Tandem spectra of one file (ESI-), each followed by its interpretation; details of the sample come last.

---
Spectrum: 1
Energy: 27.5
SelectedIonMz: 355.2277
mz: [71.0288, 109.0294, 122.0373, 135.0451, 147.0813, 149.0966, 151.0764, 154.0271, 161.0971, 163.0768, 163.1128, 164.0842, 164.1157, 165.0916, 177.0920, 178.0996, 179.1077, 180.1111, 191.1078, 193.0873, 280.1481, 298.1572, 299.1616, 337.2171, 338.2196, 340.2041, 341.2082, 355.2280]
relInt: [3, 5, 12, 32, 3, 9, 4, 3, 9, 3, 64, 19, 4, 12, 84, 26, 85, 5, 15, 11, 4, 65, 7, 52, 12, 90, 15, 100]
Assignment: Ion C23H31O3-, likely [M-H]- of C23H32O3; structure open.
Peak assignments: 355.2280 C23H31O3- (precursor) | 337.2171 C23H29O2- loss of H2O | 298.1572 C19H22O3-• | 193.0873 C11H13O3- | 191.1078 C12H15O2- | 179.1077 C11H15O2- | 178.0996 C11H14O2-• | 177.0920 C11H13O2- | 165.0916 C10H13O2- | 164.0842 C10H12O2-• | 163.1128 C11H15O- | 161.0971 C11H13O- | 151.0764 C9H11O2- | 149.0966 C10H13O- | 135.0451 C8H7O2- | 122.0373 C7H6O2-• | 109.0294 C6H5O2-

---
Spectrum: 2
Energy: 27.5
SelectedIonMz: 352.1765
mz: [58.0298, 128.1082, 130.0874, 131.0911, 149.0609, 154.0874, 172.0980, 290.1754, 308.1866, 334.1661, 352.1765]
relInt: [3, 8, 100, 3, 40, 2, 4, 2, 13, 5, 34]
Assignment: Tentatively CCC(C)C(NC(=O)CC1CCC(=O)C1CC=CCC(=O)O)C(=O)O or a related isomer (C18H27NO6, [M-H]-). Class: Carboxylic acids and derivatives.
Peak assignments: 352.1765 C18H26NO6- (precursor) | 334.1661 C18H24NO5- loss of H2O | 308.1866 C17H26NO4- loss of CO2 | 149.0609 C9H9O2- | 130.0874 C6H12NO2- | 128.1082 C7H14NO-
Candidates for C18H27NO6 [M-H]-, with the chance of each: CCC(C)C(NC(=O)CC1CCC(=O)C1CC=CCC(=O)O)C(=O)O 37% | something else 63%

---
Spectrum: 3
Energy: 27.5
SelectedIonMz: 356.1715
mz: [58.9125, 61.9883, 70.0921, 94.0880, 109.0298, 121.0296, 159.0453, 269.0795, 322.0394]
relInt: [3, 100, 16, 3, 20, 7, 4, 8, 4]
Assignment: Ion formula probably C17H26NO7-.
Peak assignments: 159.0453 C10H7O2- | 121.0296 C7H5O2- | 109.0298 C6H5O2-

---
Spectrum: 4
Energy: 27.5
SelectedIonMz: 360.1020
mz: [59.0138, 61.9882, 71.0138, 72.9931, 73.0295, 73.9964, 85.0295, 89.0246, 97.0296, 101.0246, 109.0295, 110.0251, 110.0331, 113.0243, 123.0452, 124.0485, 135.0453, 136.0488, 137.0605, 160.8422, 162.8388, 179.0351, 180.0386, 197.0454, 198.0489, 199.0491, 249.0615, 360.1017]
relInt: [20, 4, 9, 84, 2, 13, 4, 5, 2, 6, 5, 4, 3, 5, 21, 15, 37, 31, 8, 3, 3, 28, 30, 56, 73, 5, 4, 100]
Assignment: Mass differences fit C6H10O5 to 198.0489, C6H12O6 to 180.0386. Small ions: 123.0452 C7H7O2-, 113.0243 C5H5O3-, 109.0295 C6H5O2-, 101.0246 C4H5O3-, 89.0246 C3H5O3-, 72.9931 C2HO3-, 71.0138 C3H3O2-, 59.0138 C2H3O2-.

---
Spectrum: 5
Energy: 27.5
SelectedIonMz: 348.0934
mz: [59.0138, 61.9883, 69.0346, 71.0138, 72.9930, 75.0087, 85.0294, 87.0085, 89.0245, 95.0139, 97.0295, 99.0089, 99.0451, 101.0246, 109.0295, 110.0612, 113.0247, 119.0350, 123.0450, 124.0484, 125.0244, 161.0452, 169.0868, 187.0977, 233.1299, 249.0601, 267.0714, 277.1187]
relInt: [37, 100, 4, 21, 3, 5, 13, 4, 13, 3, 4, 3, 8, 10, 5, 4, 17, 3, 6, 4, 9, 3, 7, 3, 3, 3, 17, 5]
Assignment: Ion formula probably C13H18NO10-.
Peak assignments: 169.0868 C9H13O3- | 125.0244 C6H5O3- | 123.0450 C7H7O2- | 113.0247 C5H5O3- | 109.0295 C6H5O2- | 101.0246 C4H5O3- | 99.0451 C5H7O2- | 89.0245 C3H5O3- | 87.0085 C3H3O3- | 85.0294 C4H5O2- | 75.0087 C2H3O3- | 71.0138 C3H3O2- | 69.0346 C4H5O- | 59.0138 C2H3O2-

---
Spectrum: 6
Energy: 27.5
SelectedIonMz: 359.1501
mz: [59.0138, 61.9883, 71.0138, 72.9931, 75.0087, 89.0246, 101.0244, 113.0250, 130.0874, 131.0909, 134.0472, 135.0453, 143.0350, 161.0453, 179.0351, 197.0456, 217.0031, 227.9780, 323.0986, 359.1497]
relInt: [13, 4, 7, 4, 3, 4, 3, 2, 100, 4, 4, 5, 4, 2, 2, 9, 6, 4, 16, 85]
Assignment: Small ions: 130.0874 C6H12NO2-, 71.0138 C3H3O2-, 59.0138 C2H3O2-.

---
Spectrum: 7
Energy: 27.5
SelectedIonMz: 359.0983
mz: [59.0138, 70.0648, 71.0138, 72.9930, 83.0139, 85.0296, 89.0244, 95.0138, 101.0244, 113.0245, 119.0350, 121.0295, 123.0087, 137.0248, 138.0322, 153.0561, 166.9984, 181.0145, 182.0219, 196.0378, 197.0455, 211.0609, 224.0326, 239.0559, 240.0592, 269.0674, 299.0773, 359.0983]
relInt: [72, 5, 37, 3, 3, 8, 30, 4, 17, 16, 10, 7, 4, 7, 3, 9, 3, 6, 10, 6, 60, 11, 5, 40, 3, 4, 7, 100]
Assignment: Tentatively COc1cc(C(=O)OCC2OC(O)C(O)C(O)C2O)cc(OC)c1O or a related isomer (C15H20O10, [M-H]-). Class: Tannins.
Peak assignments: 359.0983 C15H19O10- (precursor) | 299.0773 C13H15O8- loss of C2H4O2 | 269.0674 C12H13O7- loss of C3H6O3 | 239.0559 C11H11O6- | 211.0609 C10H11O5- | 197.0455 C9H9O5- | 182.0219 C8H6O5-• | 181.0145 C8H5O5- | 153.0561 C8H9O3- | 137.0248 C7H5O3- | 121.0295 C7H5O2- | 119.0350 C4H7O4- | 113.0245 C5H5O3- | 101.0244 C4H5O3- | 95.0138 C5H3O2- | 89.0244 C3H5O3- | 85.0296 C4H5O2- | 83.0139 C4H3O2- | 72.9930 C2HO3- | 71.0138 C3H3O2- | 59.0138 C2H3O2-
Candidates for C15H20O10 [M-H]-, with the chance of each: COc1cc(C(=O)OCC2OC(O)C(O)C(O)C2O)cc(OC)c1O 64% | something else 36%

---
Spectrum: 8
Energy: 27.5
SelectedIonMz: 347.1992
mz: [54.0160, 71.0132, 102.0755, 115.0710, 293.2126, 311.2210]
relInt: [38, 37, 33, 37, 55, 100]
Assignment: Ion formula probably C18H32ClO4-.

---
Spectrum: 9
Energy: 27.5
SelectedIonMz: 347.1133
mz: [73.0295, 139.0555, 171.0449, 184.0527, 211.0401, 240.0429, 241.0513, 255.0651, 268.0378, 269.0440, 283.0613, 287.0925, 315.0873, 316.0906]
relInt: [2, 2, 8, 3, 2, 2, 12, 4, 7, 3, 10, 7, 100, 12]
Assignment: Ion C18H19O7-, likely [M-H]- of C18H20O7; structure open.
Peak assignments: 315.0873 C17H15O6- loss of CH4O | 287.0925 C16H15O5- loss of C2H4O2 | 283.0613 C16H11O5- loss of C2H8O2 | 241.0513 C14H9O4- | 171.0449 C11H7O2-

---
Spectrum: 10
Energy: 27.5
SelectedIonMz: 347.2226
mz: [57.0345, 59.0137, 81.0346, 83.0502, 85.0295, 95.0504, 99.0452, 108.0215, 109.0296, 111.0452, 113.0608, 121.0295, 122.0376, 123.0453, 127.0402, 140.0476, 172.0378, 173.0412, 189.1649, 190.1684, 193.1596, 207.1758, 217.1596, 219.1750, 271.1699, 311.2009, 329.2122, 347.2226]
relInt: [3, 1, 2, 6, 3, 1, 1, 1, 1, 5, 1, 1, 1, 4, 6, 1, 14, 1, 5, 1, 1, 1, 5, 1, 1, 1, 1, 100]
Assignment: Ion C21H31O4-, likely [M-H]- of C21H32O4; structure open. Class: Prenol lipids.
Peak assignments: 347.2226 C21H31O4- (precursor) | 329.2122 C21H29O3- loss of H2O | 219.1750 C15H23O- | 217.1596 C15H21O- | 207.1758 C14H23O- | 193.1596 C13H21O- | 189.1649 C14H21- | 140.0476 C7H8O3-• | 127.0402 C6H7O3- | 123.0453 C7H7O2- | 121.0295 C7H5O2- | 113.0608 C6H9O2- | 111.0452 C6H7O2- | 109.0296 C6H5O2- | 108.0215 C6H4O2-• | 99.0452 C5H7O2- | 95.0504 C6H7O- | 85.0295 C4H5O2- | 83.0502 C5H7O- | 81.0346 C5H5O- | 59.0137 C2H3O2- | 57.0345 C3H5O-
Candidates for C21H32O4 [M-H]-, with the chance of each: ACTG toxin B, CC(C)=CCC=C(C)C1CCC(C)(O)C1CC1=C(O)CCC(O)C1=O 44% | Tricycloalternarene 1a, CC(CO)CCCC(C)C1=CCC2(C)OC3=C(CC12)C(=O)CCC3O 3% | something else 53%

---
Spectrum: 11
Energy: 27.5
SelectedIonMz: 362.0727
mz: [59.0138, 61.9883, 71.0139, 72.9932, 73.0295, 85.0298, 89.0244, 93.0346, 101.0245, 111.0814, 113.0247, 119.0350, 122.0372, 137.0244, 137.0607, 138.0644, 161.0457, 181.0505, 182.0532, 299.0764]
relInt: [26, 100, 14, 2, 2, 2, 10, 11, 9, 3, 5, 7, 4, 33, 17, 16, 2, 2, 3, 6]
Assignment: Formula candidates: C13H16NO11- 0.88. Assuming C13H16NO11-: peaks explained: 137.0607 C8H9O2-, 137.0244 C7H5O3-, 119.0350 C4H7O4-, 113.0247 C5H5O3-, 101.0245 C4H5O3-, 93.0346 C6H5O-, 89.0244 C3H5O3-, 71.0139 C3H3O2-, 59.0138 C2H3O2-.

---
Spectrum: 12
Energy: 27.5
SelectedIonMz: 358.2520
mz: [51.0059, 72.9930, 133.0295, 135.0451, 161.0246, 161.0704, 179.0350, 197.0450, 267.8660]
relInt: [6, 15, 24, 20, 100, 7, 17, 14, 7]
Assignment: Small ions: 72.9930 C2HO3-. Formula candidates: C19H37NO3P- 0.19.

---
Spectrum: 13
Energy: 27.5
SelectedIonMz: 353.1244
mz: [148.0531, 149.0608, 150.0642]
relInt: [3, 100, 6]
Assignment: Tentatively C=CCc1ccc(O)c(OC2OC(COC(C)=O)C(O)C(O)C2O)c1 or a related isomer (C17H22O8, [M-H]-).
Peak assignments: 149.0608 C9H9O2-

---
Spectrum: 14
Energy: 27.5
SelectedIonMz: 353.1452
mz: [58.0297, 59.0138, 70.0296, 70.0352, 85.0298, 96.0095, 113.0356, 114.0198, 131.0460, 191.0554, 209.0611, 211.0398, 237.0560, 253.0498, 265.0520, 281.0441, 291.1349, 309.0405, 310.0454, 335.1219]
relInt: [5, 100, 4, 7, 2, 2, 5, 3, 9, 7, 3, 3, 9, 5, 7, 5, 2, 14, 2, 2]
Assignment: Ion formula probably C14H25O10-.
Peak assignments: 59.0138 C2H3O2-

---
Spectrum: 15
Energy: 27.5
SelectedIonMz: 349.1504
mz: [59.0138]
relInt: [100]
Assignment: Ion C15H25O9-, likely [M-H]- of C15H26O9; structure open.
Peak assignments: 59.0138 C2H3O2-

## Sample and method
Organism listed for the study: Perilla frutescens
Mass spectrometer: Q Exactive
Study: Reference metabolome of Perilla frutescens, several tissues, redundant spectra removed
